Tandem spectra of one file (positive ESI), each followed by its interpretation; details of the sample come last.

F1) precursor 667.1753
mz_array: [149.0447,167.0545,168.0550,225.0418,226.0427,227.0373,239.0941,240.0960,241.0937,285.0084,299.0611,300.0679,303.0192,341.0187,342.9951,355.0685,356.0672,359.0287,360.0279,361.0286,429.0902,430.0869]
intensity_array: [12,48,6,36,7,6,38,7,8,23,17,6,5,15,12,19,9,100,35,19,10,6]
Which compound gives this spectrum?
Likely siloxane background ion. Observed at 10.7 min.

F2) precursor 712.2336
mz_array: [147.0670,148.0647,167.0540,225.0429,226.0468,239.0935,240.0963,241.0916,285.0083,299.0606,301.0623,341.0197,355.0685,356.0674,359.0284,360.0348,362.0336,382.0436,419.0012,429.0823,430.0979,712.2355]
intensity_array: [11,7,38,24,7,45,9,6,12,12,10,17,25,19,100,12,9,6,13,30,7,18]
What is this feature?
Likely siloxane background ion. Observed at 10.7 min.

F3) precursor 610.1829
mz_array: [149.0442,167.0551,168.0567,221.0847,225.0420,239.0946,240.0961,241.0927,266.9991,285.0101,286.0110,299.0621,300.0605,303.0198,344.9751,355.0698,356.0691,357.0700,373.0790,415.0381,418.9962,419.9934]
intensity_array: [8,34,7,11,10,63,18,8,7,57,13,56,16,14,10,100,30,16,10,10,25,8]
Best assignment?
Likely siloxane background ion. Observed at 10.6 min.

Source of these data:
MS platform: maXis
Run type: blank
Method: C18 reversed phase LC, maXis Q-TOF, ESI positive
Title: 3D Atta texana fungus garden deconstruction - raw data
